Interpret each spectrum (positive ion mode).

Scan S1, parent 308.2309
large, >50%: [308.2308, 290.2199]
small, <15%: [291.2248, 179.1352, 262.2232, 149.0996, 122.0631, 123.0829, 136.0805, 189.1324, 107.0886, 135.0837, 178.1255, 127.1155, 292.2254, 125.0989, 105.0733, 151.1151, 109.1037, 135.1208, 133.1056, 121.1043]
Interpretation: Mass differences fit H2O to 290.2199. Retention time: 4.3 min.

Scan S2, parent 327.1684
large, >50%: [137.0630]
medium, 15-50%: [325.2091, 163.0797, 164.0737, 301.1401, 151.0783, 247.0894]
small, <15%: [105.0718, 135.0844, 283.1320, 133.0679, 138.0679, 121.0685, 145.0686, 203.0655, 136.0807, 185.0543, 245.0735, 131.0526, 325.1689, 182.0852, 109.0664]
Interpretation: No confident match or formula. Retention time: 3.4 min.

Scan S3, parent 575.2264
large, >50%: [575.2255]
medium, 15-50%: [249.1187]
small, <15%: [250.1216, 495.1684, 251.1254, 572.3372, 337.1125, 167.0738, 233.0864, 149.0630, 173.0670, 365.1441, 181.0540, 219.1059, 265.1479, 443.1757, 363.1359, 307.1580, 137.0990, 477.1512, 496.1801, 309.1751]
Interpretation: Ion formula probably C31H36NaO9+. A better scan would help confirm this. Retention time: 3.3 min.

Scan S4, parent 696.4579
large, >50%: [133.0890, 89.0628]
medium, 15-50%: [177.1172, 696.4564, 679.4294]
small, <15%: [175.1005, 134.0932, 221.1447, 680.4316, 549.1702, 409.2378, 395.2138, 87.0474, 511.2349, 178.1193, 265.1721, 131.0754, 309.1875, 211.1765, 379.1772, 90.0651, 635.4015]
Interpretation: Ion formula probably C34H66NO13+. This spectrum alone may not be enough to confirm it. Retention time: 3.6 min.

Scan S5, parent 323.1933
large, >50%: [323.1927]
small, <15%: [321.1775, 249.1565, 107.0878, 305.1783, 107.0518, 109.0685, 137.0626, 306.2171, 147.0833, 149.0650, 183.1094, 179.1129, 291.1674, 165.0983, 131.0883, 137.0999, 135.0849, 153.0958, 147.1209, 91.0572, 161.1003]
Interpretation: Mass differences fit CH4O to 291.1674. Retention time: 4.1 min.

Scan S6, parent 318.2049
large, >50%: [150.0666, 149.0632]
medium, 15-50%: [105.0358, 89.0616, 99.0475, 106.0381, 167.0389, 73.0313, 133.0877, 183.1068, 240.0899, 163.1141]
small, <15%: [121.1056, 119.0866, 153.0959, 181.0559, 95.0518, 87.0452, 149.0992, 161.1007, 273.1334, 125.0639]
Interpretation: Composition C19H28NO3+; not identified further. Much of the strong signal is not assigned to this ion. Retention time: 3.5 min.

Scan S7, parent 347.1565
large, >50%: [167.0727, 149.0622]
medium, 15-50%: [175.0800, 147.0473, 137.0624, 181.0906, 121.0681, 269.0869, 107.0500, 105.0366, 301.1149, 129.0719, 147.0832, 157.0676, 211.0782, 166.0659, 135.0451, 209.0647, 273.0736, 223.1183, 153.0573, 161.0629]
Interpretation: Mass differences fit C2H6O to 301.1149. Low-mass fragments fit 107.0500 C7H7O+. Retention time: 2.9 min.

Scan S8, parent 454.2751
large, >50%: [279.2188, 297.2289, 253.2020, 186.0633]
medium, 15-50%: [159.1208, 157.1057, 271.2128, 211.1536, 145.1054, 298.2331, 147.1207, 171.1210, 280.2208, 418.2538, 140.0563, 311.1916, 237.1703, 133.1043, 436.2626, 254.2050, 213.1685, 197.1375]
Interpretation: Candidate ion formulas, none certain: C23H40N3O4S+ (score 0.10, explains 82%). Mass differences fit H2O to 436.2626, 2 H2O to 418.2538. Retention time: 3.9 min.

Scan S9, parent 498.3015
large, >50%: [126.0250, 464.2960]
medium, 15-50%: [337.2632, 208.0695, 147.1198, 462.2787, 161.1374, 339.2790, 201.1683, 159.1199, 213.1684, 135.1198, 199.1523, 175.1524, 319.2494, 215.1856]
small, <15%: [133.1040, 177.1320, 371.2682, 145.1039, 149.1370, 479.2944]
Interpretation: Mass differences fit 2 H2O to 462.2787. Retention time: 4.4 min.

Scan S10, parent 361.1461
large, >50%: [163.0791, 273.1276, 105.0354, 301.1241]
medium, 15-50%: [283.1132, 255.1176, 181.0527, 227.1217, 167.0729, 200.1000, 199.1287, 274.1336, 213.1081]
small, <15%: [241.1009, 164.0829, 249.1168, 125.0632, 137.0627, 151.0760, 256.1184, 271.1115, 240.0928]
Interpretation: Mass differences fit C2H4O2 to 301.1241. Low-mass fragments fit 151.0760 C9H11O2+. Retention time: 3.2 min.

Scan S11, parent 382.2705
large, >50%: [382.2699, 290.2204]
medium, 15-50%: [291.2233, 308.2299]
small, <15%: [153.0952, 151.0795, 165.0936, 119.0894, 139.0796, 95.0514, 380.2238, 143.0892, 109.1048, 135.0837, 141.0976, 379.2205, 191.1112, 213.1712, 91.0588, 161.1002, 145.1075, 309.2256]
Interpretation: Low-mass fragments fit 145.1075 C5H13N4O+. Retention time: 4.1 min.

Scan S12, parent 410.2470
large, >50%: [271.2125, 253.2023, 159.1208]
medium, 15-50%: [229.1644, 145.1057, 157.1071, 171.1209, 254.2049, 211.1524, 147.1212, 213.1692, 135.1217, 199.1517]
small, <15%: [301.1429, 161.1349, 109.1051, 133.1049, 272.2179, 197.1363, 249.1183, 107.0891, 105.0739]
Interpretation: Candidate ion formulas, none certain: C21H36N3O3S+ (score 0.09, explains 63%). Retention time: 3.3 min.

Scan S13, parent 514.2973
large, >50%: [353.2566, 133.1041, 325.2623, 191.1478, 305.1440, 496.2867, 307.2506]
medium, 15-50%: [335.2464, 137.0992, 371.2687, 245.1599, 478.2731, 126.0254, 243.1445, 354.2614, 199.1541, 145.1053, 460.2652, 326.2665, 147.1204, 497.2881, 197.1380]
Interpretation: Mass differences fit H2O to 496.2867, 2 H2O to 478.2731, 3 H2O to 460.2652. Retention time: 3.8 min.

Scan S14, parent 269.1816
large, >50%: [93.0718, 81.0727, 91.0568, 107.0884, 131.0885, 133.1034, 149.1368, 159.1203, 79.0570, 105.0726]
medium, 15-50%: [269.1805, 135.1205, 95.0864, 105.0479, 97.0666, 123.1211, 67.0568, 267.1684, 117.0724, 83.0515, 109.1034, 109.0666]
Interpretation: Unassigned. Retention time: 4.5 min.

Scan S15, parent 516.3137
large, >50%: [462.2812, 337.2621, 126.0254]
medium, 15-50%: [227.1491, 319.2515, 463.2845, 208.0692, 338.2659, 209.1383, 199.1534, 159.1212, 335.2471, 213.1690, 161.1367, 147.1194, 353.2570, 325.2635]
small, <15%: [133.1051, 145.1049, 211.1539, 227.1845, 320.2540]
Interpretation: Ion formula probably C26H46NO9+. A better scan would help confirm this. Retention time: 4.0 min.

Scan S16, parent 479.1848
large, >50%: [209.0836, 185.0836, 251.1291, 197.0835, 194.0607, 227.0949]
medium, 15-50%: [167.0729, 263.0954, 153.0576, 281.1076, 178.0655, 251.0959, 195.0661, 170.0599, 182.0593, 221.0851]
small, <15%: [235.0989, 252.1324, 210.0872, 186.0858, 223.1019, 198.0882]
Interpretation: Candidate ion formulas, none certain: C23H31N2O7S+ (score 0.11, explains 97%). Retention time: 2.5 min.

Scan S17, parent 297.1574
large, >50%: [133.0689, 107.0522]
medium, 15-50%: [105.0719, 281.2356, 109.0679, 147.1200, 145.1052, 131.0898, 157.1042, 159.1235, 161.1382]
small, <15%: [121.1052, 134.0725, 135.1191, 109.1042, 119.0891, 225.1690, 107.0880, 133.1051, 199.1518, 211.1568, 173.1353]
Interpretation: Mass differences fit C3H2O3 to 211.1568. Low-mass fragments fit 159.1235 C6H15N4O+. Retention time: 4.2 min.

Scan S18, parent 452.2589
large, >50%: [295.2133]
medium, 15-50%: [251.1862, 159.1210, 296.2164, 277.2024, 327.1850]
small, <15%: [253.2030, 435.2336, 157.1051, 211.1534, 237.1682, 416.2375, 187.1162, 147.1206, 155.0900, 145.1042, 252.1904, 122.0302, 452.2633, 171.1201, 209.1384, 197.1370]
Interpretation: Mass differences fit NH3 to 435.2336, 2 H2O to 416.2375. Retention time: 4.5 min.

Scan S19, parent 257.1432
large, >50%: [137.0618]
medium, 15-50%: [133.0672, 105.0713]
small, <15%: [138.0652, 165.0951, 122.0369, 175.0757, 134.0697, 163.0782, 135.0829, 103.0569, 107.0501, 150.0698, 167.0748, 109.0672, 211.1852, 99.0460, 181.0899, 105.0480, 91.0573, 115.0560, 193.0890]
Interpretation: Candidate ion formulas, none certain: C11H21N4OS+ (score 0.08, explains 58%). Retention time: 2.6 min.

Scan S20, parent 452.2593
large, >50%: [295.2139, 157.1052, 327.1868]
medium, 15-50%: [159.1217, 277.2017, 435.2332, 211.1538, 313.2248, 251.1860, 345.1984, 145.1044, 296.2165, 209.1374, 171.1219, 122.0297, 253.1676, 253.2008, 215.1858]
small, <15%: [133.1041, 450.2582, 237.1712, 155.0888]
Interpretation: Mass differences fit NH3 to 435.2332. Retention time: 3.8 min.

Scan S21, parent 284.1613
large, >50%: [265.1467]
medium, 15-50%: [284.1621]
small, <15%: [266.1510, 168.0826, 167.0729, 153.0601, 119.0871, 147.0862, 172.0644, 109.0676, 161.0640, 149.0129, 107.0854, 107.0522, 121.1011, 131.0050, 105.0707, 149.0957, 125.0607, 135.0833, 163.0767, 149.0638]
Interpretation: Low-mass fragments fit 121.1011 C9H13+, 107.0854 C8H11+. Retention time: 2.8 min.

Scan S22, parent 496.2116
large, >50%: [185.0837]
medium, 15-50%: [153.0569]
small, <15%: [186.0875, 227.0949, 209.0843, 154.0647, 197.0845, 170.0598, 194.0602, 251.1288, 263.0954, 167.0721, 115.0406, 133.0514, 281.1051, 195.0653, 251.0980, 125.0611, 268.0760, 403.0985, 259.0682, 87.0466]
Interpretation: Candidate ion formulas, none certain: C31H30NO5+ (score 0.45, explains 91%). Retention time: 2.5 min.

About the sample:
Organism or sample type: Homo sapiens
Instrument: maXis
Preparation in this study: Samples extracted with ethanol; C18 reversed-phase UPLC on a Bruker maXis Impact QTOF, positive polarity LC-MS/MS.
Material: feces
Clinical group: healthy late preterm infant
Method: C18 RP-UPLC maXis Impact positive mode
Tags: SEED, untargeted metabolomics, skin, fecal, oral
